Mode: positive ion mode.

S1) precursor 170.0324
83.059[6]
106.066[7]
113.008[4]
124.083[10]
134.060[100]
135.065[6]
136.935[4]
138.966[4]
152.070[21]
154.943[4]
Composition C4H9KN3O2+; not identified further. Another ion of the same compound would help confirm this. Much of the strong signal is not assigned to this ion. RT 15 s.

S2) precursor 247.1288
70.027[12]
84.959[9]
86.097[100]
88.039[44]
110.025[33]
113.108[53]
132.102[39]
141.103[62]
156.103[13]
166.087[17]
Tentatively aspartylleucine, CC(C)CC(NC(=O)C(N)CC(=O)O)C(=O)O or a related isomer (C10H18N2O5, [M+H]+). Class: Carboxylic acids and derivatives. RT 50 s.
Candidates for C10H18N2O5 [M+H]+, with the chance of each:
- aspartylleucine, CC(C)CC(NC(=O)C(N)CC(=O)O)C(=O)O, p=63%
- Asp-Ile, CCC(C)C(NC(=O)C(N)CC(=O)O)C(=O)O, p=8%
- not listed, p=29%
Fragment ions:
- m/z 86.097 C5H12N+ loss of C5H7NO5
- m/z 88.039 C3H6NO2+ loss of C7H13NO3
- m/z 110.025 C5H4NO2+ loss of C5H15NO3
- m/z 113.108 C6H13N2+ loss of C4H6O5
- m/z 132.102 C6H14NO2+ loss of C4H5NO3
- m/z 141.103 C7H13N2O+ loss of C3H6O4
- m/z 166.087 C9H12NO2+ loss of CH7NO3

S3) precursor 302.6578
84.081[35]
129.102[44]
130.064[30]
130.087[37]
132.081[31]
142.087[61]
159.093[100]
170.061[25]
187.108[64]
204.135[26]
Small ions: 84.081 C5H10N+. Often a marker: 84.081 (lysine or pipecolate immonium); isomers are possible. RT 160 s.

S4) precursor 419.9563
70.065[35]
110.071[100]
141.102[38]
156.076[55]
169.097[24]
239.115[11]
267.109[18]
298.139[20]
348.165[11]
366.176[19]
Small ions: 110.071 C5H8N3+, 70.065 C4H8N+. Often a marker: 110.071 (histidine immonium), 70.065 (proline immonium); isomers are possible. RT 167 s.

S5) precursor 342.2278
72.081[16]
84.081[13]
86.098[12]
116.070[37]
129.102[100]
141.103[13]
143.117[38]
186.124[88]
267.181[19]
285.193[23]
Ion formula probably C18H32NO5+. The call may need more than this one scan. RT 179 s.

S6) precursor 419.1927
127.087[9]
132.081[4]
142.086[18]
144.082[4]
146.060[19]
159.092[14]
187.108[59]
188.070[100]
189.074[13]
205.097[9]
Likely CC(C)C(NC(=O)C(N)CC(=O)O)C(=O)NC(Cc1c[nH]c2ccccc12)C(=O)O or a close isomer (C20H26N4O6, [M+H]+). Class: Polypeptides. RT 190 s.
Candidates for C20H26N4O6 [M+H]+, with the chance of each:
- CC(C)C(NC(=O)C(N)CC(=O)O)C(=O)NC(Cc1c[nH]c2ccccc12)C(=O)O, p=77%
- not listed, p=23%
Fragment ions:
- m/z 127.087 C6H11N2O+
- m/z 132.081 C9H10N+
- m/z 142.086 C7H12NO2+
- m/z 144.082 C10H10N+
- m/z 146.060 C9H8NO+
- m/z 159.092 C10H11N2+
- m/z 187.108 C8H15N2O3+
- m/z 188.070 C11H10NO2+
- m/z 205.097 C11H13N2O2+

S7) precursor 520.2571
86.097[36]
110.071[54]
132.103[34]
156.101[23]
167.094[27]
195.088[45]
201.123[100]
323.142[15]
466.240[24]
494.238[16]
Small ions: 132.103 C6H14NO2+, 86.097 C5H12N+. Often a marker: 86.097 (leucine or isoleucine immonium); isomers are possible. RT 192 s.

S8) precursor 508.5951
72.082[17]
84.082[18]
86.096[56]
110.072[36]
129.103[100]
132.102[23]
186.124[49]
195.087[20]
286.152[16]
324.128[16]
Small ions: 132.102 C6H14NO2+, 129.103 C6H13N2O+, 86.096 C5H12N+. Often a marker: 86.096 (leucine or isoleucine immonium); isomers are possible. RT 193 s.

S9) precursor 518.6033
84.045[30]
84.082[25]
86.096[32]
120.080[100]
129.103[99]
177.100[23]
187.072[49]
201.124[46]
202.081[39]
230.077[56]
Small ions: 129.103 C6H13N2O+, 120.080 C8H10N+, 86.096 C5H12N+, 84.082 C5H10N+, 84.045 C4H6NO+. Often a marker: 120.080 (phenylalanine immonium), 84.082 (lysine or pipecolate immonium), 84.045 (glutamate or glutamine fragment); isomers are possible. RT 201 s.

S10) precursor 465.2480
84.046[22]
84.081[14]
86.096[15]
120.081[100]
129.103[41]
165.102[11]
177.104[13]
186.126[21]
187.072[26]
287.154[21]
Small ions: 129.103 C6H13N2O+, 120.081 C8H10N+, 84.081 C5H10N+. Often a marker: 120.081 (phenylalanine immonium); isomers are possible. RT 211 s.

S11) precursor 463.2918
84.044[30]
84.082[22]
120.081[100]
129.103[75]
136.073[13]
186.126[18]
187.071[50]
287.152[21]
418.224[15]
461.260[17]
Ion formula probably C24H39N4O5+. RT 213 s.
Fragment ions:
- m/z 84.044 C4H6NO+
- m/z 84.082 C5H10N+
- m/z 120.081 C8H10N+
- m/z 129.103 C6H13N2O+
- m/z 187.071 C7H11N2O4+

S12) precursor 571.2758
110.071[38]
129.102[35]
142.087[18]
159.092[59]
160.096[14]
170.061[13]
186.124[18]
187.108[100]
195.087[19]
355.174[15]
Small ions: 159.092 C10H11N2+, 110.071 C5H8N3+. Often a marker: 159.092 (tryptophan immonium), 110.071 (histidine immonium); isomers are possible. RT 217 s.

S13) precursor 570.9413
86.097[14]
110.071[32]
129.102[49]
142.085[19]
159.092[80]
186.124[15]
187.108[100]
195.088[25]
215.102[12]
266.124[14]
Small ions: 159.092 C10H11N2+, 86.097 C5H12N+. Often a marker: 159.092 (tryptophan immonium); isomers are possible. RT 219 s.

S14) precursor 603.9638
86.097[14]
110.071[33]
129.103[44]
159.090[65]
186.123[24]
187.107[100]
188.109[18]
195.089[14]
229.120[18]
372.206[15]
Small ions: 129.103 C6H13N2O+, 86.097 C5H12N+. RT 226 s.

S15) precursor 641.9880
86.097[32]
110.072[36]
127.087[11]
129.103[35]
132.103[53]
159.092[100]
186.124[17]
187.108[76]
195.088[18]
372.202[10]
Small ions: 159.092 C10H11N2+, 129.103 C6H13N2O+, 127.087 C6H11N2O+, 86.097 C5H12N+. Often a marker: 159.092 (tryptophan immonium), 86.097 (leucine or isoleucine immonium); isomers are possible. RT 240 s.

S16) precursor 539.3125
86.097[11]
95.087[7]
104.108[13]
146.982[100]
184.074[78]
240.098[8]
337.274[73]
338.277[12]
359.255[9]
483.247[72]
Small ions: 104.108 C5H14NO+, 86.097 C5H12N+. RT 378 s.

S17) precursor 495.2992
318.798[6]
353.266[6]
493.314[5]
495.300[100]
Composition C29H45NaO3P+; not identified further. Another ion of the same compound would help confirm this. RT 556 s.

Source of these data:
Species: Acinonyx jubatus
Acquired on: maXis
This injection: material: Nebraska Premium Canine meat diet
Title: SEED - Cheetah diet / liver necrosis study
Keywords: cheetah, liver, diet, food, fecal
